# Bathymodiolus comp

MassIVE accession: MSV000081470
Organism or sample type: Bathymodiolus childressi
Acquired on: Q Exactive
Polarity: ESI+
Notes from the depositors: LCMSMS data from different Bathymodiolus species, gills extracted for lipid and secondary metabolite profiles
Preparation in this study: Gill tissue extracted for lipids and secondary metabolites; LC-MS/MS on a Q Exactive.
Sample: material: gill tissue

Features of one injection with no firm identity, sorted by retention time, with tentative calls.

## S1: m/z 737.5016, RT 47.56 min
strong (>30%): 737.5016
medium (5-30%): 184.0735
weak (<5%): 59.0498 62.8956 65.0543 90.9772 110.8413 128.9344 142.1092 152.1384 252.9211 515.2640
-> Small ions: 142.1092 C5H12N5+, 59.0498 C3H7O+.

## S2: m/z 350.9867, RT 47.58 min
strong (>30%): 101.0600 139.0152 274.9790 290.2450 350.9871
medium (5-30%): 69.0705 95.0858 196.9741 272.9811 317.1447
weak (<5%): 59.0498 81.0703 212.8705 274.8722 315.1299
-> Best ion formula, uncertain: C9H18Cl3NaO4P+. What was isolated is the M+2 isotope of that ion.

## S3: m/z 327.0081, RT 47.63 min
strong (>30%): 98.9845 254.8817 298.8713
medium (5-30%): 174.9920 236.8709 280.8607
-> Best ion formula, uncertain: C9H19Cl3O4P+. Class: Organic phosphoric acids and derivatives. Confidence 0.66.
Candidates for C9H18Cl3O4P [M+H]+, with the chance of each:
- Tris(1-chloro-2-propyl)phosphate, CC(CCl)OP(=O)(OC(C)CCl)OC(C)CCl (0.22)
- something else (0.78)

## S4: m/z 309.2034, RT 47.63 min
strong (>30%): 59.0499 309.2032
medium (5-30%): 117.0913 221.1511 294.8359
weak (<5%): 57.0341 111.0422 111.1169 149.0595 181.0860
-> [M+Na]+ of C16H30O4; a weak lead is 2,2,4-Trimethyl-1,3-pentadienol diisobutyrate, CC(C)C(=O)OCC(C)(C)C(OC(=O)C(C)C)C(C)C or something close to it. Confidence 0.61.
Annotated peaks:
- 57.0341 C3H5O+
- 59.0499 C3H7O+
- 111.0422 C4H8NaO2+
- 111.1169 C8H15+
- 117.0913 C6H13O2+
- 221.1511 C12H22NaO2+
- 309.2032 precursor
Candidates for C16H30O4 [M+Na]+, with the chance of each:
- 2,2,4-Trimethyl-1,3-pentadienol diisobutyrate, CC(C)C(=O)OCC(C)(C)C(OC(=O)C(C)C)C(C)C (0.30)
- something else (0.70)

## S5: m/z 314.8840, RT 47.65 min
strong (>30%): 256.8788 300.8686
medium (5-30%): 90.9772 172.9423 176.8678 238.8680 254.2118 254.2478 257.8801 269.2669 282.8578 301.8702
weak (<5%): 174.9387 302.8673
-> Reads as inorganic or metal-containing ion. Confidence 0.80.

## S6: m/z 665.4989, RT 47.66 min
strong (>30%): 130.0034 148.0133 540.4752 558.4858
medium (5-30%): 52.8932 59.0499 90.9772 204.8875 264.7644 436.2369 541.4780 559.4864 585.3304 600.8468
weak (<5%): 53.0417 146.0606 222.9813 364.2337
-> C36H71N2NaO5P+; most likely C36H71N2O5P as [M+Na]+. No structure assigned. Another ion of the same compound would help confirm this. Confidence 0.82.
Annotated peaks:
- 59.0499 C3H7O+
- 146.0606 C9H8NO+
- 148.0133 C2H8NNaO3P+
- 540.4752 C34H63NNaO2+

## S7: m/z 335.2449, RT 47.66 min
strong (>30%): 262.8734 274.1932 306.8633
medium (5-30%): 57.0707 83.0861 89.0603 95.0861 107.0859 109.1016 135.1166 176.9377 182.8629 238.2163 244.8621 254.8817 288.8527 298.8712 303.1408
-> Small ions: 135.1166 C10H15+, 109.1016 C8H13+, 107.0859 C8H11+, 95.0861 C7H11+, 89.0603 C4H9O2+, 83.0861 C6H11+.

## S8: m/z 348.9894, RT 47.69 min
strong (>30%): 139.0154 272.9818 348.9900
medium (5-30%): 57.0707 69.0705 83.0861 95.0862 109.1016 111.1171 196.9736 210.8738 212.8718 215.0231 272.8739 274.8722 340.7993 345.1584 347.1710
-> Likely Tris(1-chloro-2-propyl)phosphate, CC(CCl)OP(=O)(OC(C)CCl)OC(C)CCl or a close isomer (C9H18Cl3O4P, [M+Na]+). Class: Organic phosphoric acids and derivatives. Confidence 0.76.
Annotated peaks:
- 57.0707 C4H9+
- 69.0705 C5H9+
- 83.0861 C6H11+
- 95.0862 C7H11+
- 109.1016 C8H13+
- 111.1171 C8H15+
- 215.0231 C6H13ClO4P+
- 272.9818 C6H13Cl2NaO4P+
- 348.9900 precursor
Candidates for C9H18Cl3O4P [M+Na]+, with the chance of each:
- Tris(1-chloro-2-propyl)phosphate, CC(CCl)OP(=O)(OC(C)CCl)OC(C)CCl (0.29)
- Tris(3-chloropropyl) phosphate, O=P(OCCCCl)(OCCCCl)OCCCCl (0.05)
- bis(1-chloropropan-2-yl) 2-chloropropyl phosphate, CC(Cl)COP(=O)(OC(C)CCl)OC(C)CCl (0.04)
- Tris(2-chloropropyl) phosphate, CC(Cl)COP(=O)(OCC(C)Cl)OCC(C)Cl (0.03)
- something else (0.59)

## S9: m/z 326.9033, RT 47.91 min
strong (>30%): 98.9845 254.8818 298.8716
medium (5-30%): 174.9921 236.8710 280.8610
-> Reads as inorganic or metal-containing ion. Confidence 0.80.

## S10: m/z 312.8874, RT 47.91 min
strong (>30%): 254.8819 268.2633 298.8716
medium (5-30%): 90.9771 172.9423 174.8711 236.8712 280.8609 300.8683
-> Reads as inorganic or metal-containing ion. Confidence 0.80.

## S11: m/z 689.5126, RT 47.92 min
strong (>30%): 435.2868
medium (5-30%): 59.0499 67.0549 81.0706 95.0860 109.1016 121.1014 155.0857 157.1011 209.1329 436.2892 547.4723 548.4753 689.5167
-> Small ions: 157.1011 C12H13+, 155.0857 C12H11+, 121.1014 C9H13+, 109.1016 C8H13+, 95.0860 C7H11+, 81.0706 C6H9+, 67.0549 C5H7+.

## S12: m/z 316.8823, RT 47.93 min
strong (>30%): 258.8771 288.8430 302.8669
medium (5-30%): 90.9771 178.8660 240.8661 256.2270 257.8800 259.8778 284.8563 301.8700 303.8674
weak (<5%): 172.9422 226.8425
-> Reads as inorganic or metal-containing ion. Confidence 0.80.

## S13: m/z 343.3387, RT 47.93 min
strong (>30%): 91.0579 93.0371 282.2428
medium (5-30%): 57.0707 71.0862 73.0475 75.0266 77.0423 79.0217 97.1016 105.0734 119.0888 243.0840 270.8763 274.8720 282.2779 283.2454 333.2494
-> Small ions: 97.1016 C7H13+, 71.0862 C5H11+.

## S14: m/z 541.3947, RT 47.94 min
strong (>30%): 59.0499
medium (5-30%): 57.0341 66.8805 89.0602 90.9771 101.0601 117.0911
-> Tentatively PPG (9), CC(O)COC(C)COC(C)COC(C)COC(C)COC(C)COC(C)COC(C)COC(C)CO (C27H56O10, [M+H]+). Class: Organooxygen compounds. Confidence 0.62.
Annotated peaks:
- 57.0341 C3H5O+
- 59.0499 C3H7O+
- 89.0602 C4H9O2+
- 101.0601 C5H9O2+
- 117.0911 C6H13O2+
Candidates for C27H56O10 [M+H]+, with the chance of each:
- PPG (9), CC(O)COC(C)COC(C)COC(C)COC(C)COC(C)COC(C)COC(C)COC(C)CO (0.62)
- something else (0.38)

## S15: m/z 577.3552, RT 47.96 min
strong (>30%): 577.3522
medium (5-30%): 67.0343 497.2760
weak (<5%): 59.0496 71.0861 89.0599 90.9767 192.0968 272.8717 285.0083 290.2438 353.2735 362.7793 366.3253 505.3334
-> Small ions: 89.0599 C4H9O2+, 71.0861 C5H11+, 59.0496 C3H7O+.

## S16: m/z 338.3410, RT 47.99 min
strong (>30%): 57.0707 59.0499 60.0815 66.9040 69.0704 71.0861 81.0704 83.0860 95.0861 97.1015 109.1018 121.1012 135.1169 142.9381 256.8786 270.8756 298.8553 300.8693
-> The ion is C22H44NO+. Confidence 0.99.
Annotated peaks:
- 57.0707 C4H9+
- 59.0499 C3H7O+
- 60.0815 C3H10N+
- 69.0704 C5H9+
- 71.0861 C5H11+
- 81.0704 C6H9+
- 83.0860 C6H11+
- 95.0861 C7H11+
- 97.1015 C7H13+
- 109.1018 C8H13+
- 121.1012 C9H13+
- 135.1169 C10H15+

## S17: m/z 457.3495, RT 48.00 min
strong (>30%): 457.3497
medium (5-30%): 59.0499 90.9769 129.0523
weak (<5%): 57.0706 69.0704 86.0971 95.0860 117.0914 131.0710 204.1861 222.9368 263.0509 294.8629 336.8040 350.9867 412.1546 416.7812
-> Small ions: 131.0710 C6H11O3+, 117.0914 C6H13O2+, 95.0860 C7H11+, 86.0971 C5H12N+, 69.0704 C5H9+, 59.0499 C3H7O+, 57.0706 C4H9+.

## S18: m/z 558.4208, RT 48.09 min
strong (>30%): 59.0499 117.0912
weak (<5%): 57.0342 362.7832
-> Tentatively PPG (9), CC(O)COC(C)COC(C)COC(C)COC(C)COC(C)COC(C)COC(C)COC(C)CO (C27H56O10, [M+NH4]+). Class: Organooxygen compounds. Confidence 0.57.
Annotated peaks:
- 57.0342 C3H5O+
- 59.0499 C3H7O+
- 117.0912 C6H13O2+
Candidates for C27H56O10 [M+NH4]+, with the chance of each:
- PPG (9), CC(O)COC(C)COC(C)COC(C)COC(C)COC(C)COC(C)COC(C)COC(C)CO (0.57)
- something else (0.43)

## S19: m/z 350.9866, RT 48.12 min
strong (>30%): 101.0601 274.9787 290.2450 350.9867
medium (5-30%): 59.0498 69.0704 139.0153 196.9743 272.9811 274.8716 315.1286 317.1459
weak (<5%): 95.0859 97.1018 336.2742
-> Best ion formula, uncertain: C9H18Cl3NaO4P+. What was isolated is the M+2 isotope of that ion.

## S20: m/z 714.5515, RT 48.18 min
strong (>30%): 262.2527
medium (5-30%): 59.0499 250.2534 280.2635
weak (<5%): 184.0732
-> Likely the lipid HexCer 34:2;O3 (C40H75NO9, [M+H]+). Confidence 0.72.
Annotated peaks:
- 59.0499 C3H7O+
- 250.2534 C17H32N+
- 262.2527 C18H32N+
- 280.2635 C18H34NO+

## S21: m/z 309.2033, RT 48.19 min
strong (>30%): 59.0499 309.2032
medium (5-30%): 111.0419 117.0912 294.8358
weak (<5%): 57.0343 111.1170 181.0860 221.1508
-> [M+Na]+ of C16H30O4; a weak lead is 2,2,4-Trimethyl-1,3-pentadienol diisobutyrate, CC(C)C(=O)OCC(C)(C)C(OC(=O)C(C)C)C(C)C or something close to it. Confidence 0.61.
Annotated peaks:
- 57.0343 C3H5O+
- 59.0499 C3H7O+
- 111.0419 C4H8NaO2+
- 111.1170 C8H15+
- 117.0912 C6H13O2+
- 309.2032 precursor
Candidates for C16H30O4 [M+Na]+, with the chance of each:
- 2,2,4-Trimethyl-1,3-pentadienol diisobutyrate, CC(C)C(=O)OCC(C)(C)C(OC(=O)C(C)C)C(C)C (0.30)
- something else (0.70)

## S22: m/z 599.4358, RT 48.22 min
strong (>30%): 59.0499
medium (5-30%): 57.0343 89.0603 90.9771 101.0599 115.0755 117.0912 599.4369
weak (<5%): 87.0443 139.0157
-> [M+H]+ of C30H62O11; a weak lead is CC(O)COC(C)COC(C)COC(C)COC(C)COCC(C)OCC(C)OCC(C)OCC(C)OCC(C)O or something close to it. Class: Organooxygen compounds. Confidence 0.52.
Annotated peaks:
- 57.0343 C3H5O+
- 59.0499 C3H7O+
- 87.0443 C4H7O2+
- 89.0603 C4H9O2+
- 101.0599 C5H9O2+
- 115.0755 C6H11O2+
- 117.0912 C6H13O2+
- 599.4369 precursor
Candidates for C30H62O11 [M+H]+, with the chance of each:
- PPG (10), CC(O)COC(C)COC(C)COC(C)COC(C)COC(C)COC(C)COC(C)COC(C)COC(C)CO (0.30)
- CC(O)COC(C)COC(C)COC(C)COC(C)COCC(C)OCC(C)OCC(C)OCC(C)OCC(C)O (0.13)
- something else (0.57)

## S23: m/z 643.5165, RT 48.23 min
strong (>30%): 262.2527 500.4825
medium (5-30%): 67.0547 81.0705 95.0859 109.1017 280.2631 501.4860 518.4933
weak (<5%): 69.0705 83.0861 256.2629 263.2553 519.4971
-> [M+H]+ of C36H71N2O5P; a weak lead is CCCCCCCCCC=CCCC=CC(O)C(COP(=O)(O)CCN)NC(=O)CCCCCCCCCCCCCCC or something close to it. Class: Sphingolipids. Confidence 0.52.
Annotated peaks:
- 67.0547 C5H7+
- 69.0705 C5H9+
- 81.0705 C6H9+
- 83.0861 C6H11+
- 95.0859 C7H11+
- 109.1017 C8H13+
- 262.2527 C18H32N+
- 500.4825 C34H62NO+
- 518.4933 C34H64NO2+
Candidates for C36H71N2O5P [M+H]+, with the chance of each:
- CCCCCCCCCC=CCCC=CC(O)C(COP(=O)(O)CCN)NC(=O)CCCCCCCCCCCCCCC (0.38)
- something else (0.62)

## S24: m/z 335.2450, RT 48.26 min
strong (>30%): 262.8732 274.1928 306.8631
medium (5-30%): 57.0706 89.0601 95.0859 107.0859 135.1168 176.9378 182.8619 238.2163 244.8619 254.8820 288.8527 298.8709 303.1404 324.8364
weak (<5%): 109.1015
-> Small ions: 135.1168 C10H15+, 107.0859 C8H11+, 95.0859 C7H11+, 89.0601 C4H9O2+, 57.0706 C4H9+.

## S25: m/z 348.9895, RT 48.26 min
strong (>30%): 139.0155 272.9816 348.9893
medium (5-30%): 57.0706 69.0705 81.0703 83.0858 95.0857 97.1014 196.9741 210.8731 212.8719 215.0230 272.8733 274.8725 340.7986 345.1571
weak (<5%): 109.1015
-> The ion is C9H18Cl3NaO4P+.
